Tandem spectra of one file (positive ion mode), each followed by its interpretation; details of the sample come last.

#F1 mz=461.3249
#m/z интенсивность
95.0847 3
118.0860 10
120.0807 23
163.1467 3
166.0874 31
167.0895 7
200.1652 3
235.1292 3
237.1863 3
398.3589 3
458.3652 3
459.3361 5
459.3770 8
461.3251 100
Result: By mass alone: 120.0807 C8H10N+, 118.0860 C5H12NO2+. No formula scored well. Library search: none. tR 11.2 min.

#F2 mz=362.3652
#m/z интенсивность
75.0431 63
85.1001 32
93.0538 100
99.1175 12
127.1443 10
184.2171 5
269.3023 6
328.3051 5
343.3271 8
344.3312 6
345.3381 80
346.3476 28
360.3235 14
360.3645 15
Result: Losses from the precursor: NH3 to 345.3381. Main product ions: 345.3381 C21H45O3+, 93.0538 C3H9O3+, 85.1001 C6H13+, 75.0431 C3H7O2+. Best ion formula, uncertain: C21H48NO3+. Confidence 0.68. tR 11.2 min.

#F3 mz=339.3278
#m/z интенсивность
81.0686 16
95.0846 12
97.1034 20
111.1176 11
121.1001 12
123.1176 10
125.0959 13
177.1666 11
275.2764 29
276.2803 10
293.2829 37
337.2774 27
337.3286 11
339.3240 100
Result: Composition C22H43O2+; not identified further. A better scan would help confirm this. tR 11.2 min.

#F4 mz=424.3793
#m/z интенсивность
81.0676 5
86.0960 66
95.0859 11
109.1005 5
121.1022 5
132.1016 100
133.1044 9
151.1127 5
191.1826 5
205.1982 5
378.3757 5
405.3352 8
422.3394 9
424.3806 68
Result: Tentatively the lipid FA 20:1 amide of leucine (C26H49NO3, [M+H]+). Confidence 0.64. tR 11.2 min.

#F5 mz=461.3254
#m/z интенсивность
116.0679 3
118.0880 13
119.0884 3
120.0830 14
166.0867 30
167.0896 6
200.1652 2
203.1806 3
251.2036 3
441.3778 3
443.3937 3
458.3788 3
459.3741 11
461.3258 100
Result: No formula scored well. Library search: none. tR 11.2 min.

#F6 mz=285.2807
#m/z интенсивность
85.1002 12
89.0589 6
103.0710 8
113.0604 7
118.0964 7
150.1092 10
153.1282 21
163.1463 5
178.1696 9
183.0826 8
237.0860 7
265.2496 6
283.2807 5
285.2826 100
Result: By mass alone: 85.1002 C6H13+. No formula scored well. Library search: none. tR 11.2 min.

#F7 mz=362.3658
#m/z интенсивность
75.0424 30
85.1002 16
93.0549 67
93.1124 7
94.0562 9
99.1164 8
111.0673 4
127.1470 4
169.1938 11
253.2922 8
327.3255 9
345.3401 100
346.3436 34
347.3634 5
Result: Losses from the precursor: NH3 to 345.3401. Best ion formula, uncertain: C21H48NO3+. A better scan would help confirm this. tR 11.3 min.

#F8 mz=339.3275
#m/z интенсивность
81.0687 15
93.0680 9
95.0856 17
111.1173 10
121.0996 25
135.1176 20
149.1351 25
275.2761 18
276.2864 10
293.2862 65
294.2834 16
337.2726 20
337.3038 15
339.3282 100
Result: Losses from the precursor: C2H6O to 293.2862. Probably FA 20:1 ethyl ester, C22H42O2, as [M+H]+. tR 11.3 min.

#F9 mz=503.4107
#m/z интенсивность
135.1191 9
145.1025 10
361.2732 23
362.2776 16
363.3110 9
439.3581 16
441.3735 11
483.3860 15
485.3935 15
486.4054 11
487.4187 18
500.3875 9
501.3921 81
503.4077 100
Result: Main product ions: 439.3581 C30H47O2+, 361.2732 C23H37O3+. Best ion formula, uncertain: C32H55O4+. tR 11.3 min.

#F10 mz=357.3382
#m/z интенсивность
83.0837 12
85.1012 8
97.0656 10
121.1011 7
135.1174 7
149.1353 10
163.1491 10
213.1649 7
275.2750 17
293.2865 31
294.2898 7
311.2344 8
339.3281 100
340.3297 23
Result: Losses from the precursor: H2O to 339.3281. Main product ions: 339.3281 C22H43O2+, 293.2865 C20H37O+, 275.2750 C20H35+, 163.1491 C12H19+, 97.0656 C6H9O+, 85.1012 C6H13+. Likely formula C22H44O3 ([M+H]+, ion C22H45O3+). Class: Fatty Acyls. Confidence 0.79. tR 11.3 min.
Ranked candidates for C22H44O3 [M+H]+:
- 0.10 9-hydroxydocosanoic acid, CCCCCCCCCCCCCC(O)CCCCCCCC(=O)O
- 0.90 something else

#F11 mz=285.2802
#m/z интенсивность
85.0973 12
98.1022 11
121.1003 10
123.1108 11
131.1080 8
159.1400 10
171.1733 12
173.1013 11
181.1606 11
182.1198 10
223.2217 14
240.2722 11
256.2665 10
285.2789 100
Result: Best ion formula, uncertain: C18H37O2+. A better scan would help confirm this. tR 11.3 min.

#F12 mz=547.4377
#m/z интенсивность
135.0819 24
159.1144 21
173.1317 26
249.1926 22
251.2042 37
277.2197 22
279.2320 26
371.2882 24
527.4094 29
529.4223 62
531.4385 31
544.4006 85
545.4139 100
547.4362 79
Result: Composition C34H59O5+; not identified further. tR 11.3 min.

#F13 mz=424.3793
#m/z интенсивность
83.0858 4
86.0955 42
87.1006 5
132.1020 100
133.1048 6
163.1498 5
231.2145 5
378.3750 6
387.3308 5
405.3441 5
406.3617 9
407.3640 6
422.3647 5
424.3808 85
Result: Tentatively the lipid FA 20:1 amide of leucine (C26H49NO3, [M+H]+). Confidence 0.65. tR 11.3 min.

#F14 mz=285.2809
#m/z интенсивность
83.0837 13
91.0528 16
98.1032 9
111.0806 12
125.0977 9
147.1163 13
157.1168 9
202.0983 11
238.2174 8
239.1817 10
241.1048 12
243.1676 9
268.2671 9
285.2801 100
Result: Best ion formula, uncertain: C18H37O2+. A better scan would help confirm this. tR 11.3 min.

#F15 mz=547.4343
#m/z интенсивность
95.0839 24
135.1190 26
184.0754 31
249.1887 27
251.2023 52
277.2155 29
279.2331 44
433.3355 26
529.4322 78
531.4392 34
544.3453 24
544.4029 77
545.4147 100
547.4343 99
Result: No formula scored well. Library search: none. tR 11.3 min.

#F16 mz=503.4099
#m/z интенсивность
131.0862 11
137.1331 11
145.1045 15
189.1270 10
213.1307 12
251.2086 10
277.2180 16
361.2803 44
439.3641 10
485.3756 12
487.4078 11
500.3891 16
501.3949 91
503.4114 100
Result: Best ion formula, uncertain: C32H55O4+. tR 11.3 min.

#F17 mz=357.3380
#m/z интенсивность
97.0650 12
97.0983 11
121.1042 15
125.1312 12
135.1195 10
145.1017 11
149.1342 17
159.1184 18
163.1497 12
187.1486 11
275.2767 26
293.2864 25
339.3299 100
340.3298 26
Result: Composition C22H45O3+; not identified further. A better scan would help confirm this. tR 11.3 min.

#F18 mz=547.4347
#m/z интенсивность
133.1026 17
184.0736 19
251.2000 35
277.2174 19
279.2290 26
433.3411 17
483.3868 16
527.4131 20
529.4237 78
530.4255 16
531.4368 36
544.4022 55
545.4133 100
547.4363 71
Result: Losses from the precursor: H2O to 529.4237. Best ion formula, uncertain: C34H59O5+. A better scan would help confirm this. tR 11.3 min.

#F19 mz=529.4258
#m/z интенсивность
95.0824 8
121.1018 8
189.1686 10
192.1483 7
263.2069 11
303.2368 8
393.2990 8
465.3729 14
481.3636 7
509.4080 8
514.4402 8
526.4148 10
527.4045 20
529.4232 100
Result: By mass alone: 121.1018 C9H13+. No formula scored well. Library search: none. tR 11.3 min.

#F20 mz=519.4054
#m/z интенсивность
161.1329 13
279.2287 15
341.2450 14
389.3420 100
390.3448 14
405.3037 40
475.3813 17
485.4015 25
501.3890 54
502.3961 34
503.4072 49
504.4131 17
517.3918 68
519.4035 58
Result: Fragment formulas: 475.3813 C30H51O4+, 405.3037 C25H41O4+, 389.3420 C26H45O2+. Best ion formula, uncertain: C32H55O5+. tR 11.3 min.

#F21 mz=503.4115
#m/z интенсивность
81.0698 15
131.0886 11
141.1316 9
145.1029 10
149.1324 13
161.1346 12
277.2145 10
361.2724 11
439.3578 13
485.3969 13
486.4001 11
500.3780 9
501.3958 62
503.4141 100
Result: Composition C32H55O4+; not identified further. tR 11.3 min.

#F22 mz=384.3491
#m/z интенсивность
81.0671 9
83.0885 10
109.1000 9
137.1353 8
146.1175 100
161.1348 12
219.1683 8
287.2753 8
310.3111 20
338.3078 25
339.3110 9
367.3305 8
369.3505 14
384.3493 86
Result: Losses from the precursor: C2H6O to 338.3078. Fragment formulas: 338.3078 C21H40NO2+, 310.3111 C20H40NO+, 146.1175 C7H16NO2+. Likely formula C23H45NO3 ([M+H]+, ion C23H46NO3+). Confidence 0.77. tR 11.4 min.
Ranked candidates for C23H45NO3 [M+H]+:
- 0.14 3-(hexadecanoylamino)-5-methylhexanoic acid, CCCCCCCCCCCCCCCC(=O)NC(CC(=O)O)CC(C)C
- 0.86 something else

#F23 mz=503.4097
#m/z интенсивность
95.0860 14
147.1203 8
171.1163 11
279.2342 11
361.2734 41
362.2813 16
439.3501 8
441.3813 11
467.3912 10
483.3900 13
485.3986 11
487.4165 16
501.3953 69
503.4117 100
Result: Losses from the precursor: H2O to 485.3986. Best ion formula, uncertain: C32H55O4+. tR 11.4 min.

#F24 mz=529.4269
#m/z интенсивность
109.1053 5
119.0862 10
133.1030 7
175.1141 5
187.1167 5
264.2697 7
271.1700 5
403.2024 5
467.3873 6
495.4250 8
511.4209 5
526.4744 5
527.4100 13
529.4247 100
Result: Assigned ions: 467.3873 C32H51O2+, 119.0862 C9H11+. Best ion formula, uncertain: C34H57O4+. tR 11.4 min.

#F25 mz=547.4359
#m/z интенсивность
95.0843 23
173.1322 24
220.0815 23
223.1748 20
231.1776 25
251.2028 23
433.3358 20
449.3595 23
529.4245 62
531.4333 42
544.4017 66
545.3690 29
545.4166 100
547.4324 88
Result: Losses from the precursor: H2O to 529.4245. Fragments: 529.4245 C34H57O4+, 173.1322 C13H17+. Best ion formula, uncertain: C34H59O5+. tR 11.4 min.

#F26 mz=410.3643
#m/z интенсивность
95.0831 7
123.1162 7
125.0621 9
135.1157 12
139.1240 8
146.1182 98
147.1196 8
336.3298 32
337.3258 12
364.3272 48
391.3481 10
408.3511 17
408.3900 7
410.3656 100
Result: Fragments: 146.1182 C7H16NO2+, 123.1162 C9H15+. Best ion formula, uncertain: C25H48NO3+. tR 11.4 min.

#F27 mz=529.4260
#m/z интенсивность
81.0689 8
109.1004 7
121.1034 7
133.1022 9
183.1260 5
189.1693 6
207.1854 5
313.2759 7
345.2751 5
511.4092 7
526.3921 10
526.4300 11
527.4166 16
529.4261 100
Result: Best ion formula, uncertain: C34H57O4+. tR 11.4 min.

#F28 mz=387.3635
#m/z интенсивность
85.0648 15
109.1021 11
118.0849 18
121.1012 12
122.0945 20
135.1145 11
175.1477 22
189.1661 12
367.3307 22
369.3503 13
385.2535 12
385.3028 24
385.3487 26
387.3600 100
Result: Best ion formula, uncertain: C27H47O+. tR 11.4 min.

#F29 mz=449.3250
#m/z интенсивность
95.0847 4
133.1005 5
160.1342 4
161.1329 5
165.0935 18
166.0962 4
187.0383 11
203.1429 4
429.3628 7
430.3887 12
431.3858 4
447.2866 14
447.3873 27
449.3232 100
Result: By mass alone: 161.1329 C12H17+, 160.1342 C8H18NO2+. No formula scored well. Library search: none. tR 11.4 min.

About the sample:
Species: Mus musculus
MS platform: maXis
Material: feces
Method: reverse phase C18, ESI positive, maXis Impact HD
Time: 6 months
Genotype: Cd8a knockout
Health: NASH, obesity, CD8KO
Antibiotics: none
Extract: ethanol-water (9:1)
Strain: C57Bl/6
Treatment: high-fat diet
Data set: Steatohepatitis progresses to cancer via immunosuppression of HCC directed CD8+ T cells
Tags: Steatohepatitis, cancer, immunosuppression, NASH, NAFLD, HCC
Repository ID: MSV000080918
